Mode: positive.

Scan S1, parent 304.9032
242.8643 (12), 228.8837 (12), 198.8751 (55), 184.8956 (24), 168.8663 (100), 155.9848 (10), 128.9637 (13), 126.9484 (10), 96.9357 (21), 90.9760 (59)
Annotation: Likely inorganic or metal-containing ion. Estimated probability 0.80.

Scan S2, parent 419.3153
401.8524 (11), 387.1717 (7), 357.8033 (6), 282.8941 (6), 150.0263 (13), 149.0215 (75), 85.1012 (75, C6H13+), 71.0852 (100, C5H11+), 57.0701 (86, C4H9+), 43.0543 (20, C3H7+)
Annotation: Ion formula probably C26H43O4+. This spectrum alone may not be enough to confirm it. Estimated probability 0.76.

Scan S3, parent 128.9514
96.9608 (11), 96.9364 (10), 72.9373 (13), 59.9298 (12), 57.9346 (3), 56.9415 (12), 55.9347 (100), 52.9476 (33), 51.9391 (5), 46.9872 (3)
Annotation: Likely inorganic or metal-containing ion. Estimated probability 0.80.

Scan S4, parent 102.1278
102.1271 (54, precursor), 84.9372 (2), 74.0968 (55, C4H12N+ loss of C2H4), 73.9365 (4), 72.0811 (28, C4H10N+ loss of C2H6), 58.0654 (100, C3H8N+ loss of C3H8), 56.9352 (3), 46.0653 (42, C2H8N+ loss of C4H8), 44.0496 (9, C2H6N+ loss of C4H10), 41.0382 (7, C3H5+ loss of C3H11N)
Annotation: Likely Triethylamine, CCN(CC)CC (C6H15N, [M+H]+). Likely class: Organonitrogen compounds. Estimated probability 0.80.
Structure candidates for C6H15N [M+H]+, most likely first: 0.80 Triethylamine, CCN(CC)CC | 0.20 something else

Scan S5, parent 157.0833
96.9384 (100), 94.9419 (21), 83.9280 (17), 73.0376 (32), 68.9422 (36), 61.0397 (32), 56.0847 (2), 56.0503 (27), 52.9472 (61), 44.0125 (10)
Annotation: Likely inorganic or metal-containing ion. Estimated probability 0.80.

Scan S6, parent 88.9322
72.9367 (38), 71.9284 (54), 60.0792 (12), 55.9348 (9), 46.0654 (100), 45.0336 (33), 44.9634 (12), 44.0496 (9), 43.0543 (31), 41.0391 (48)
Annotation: Likely iron adduct ion: FeHO2+. Estimated probability 0.97.

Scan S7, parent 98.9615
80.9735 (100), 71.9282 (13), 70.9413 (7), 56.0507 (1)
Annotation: Likely inorganic or metal-containing ion. Estimated probability 0.80.

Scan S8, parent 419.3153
419.3199 (6), 266.9980 (6), 239.0833 (12), 150.0267 (19), 149.0239 (100, C8H5O3+), 90.9776 (15), 85.1008 (69, C6H13+), 71.0853 (77, C5H11+), 57.0699 (72, C4H9+), 41.0383 (9, C3H5+)
Annotation: Ion formula probably C26H43O4+. This spectrum alone may not be enough to confirm it. Estimated probability 0.77.

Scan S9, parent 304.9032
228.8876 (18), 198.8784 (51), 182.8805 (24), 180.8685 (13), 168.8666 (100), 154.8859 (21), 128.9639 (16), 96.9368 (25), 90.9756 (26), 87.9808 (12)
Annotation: Likely inorganic or metal-containing ion. Estimated probability 0.80.

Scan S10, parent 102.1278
102.1276 (37, precursor), 74.0960 (47, C4H12N+ loss of C2H4), 74.0591 (3), 73.9347 (3), 72.0814 (15, C4H10N+ loss of C2H6), 58.0652 (100, C3H8N+ loss of C3H8), 57.0689 (7, C4H9+ loss of C2H7N), 46.0656 (27, C2H8N+ loss of C4H8), 44.0496 (4, C2H6N+ loss of C4H10), 41.0381 (4)
Annotation: Likely Triethylamine, CCN(CC)CC (C6H15N, [M+H]+). Likely class: Organonitrogen compounds. Estimated probability 0.80.
Structure candidates for C6H15N [M+H]+, most likely first: 0.80 Triethylamine, CCN(CC)CC | 0.20 something else

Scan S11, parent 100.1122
100.1118 (34, precursor), 98.0585 (8), 72.9368 (13), 72.0797 (35, C4H10N+ loss of C2H4), 71.9276 (19), 69.0339 (7), 58.0291 (58), 55.9351 (8), 55.0548 (85, C4H7+ loss of C2H7N), 44.0497 (100, C2H6N+ loss of C4H8)
Annotation: Ion formula probably C6H14N+. This spectrum alone may not be enough to confirm it. Estimated probability 0.84.
Structure candidates for C6H13N [M+H]+, most likely first: 0.09 CC1CCCCN1 | 0.05 Cyclohexylamine, NC1CCCCC1 | 0.86 something else

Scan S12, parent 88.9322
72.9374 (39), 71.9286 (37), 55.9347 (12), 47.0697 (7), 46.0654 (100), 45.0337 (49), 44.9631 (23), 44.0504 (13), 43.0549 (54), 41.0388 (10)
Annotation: Likely iron adduct ion: FeHO2+. Estimated probability 0.97.

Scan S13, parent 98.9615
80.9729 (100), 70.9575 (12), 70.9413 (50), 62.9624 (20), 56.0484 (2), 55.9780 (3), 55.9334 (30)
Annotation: Likely inorganic or metal-containing ion. Estimated probability 0.80.

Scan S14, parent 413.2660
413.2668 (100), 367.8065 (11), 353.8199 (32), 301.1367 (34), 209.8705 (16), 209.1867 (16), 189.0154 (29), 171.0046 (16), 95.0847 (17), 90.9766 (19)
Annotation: Ion formula probably C24H38NaO4+.

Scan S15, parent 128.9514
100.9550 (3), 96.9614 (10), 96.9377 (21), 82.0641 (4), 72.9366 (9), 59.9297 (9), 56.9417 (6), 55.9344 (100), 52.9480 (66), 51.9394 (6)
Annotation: Likely inorganic or metal-containing ion. Estimated probability 0.80.

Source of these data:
Species: Homo sapiens
Instrument: 6545 Q-TOF LC/MS
Study: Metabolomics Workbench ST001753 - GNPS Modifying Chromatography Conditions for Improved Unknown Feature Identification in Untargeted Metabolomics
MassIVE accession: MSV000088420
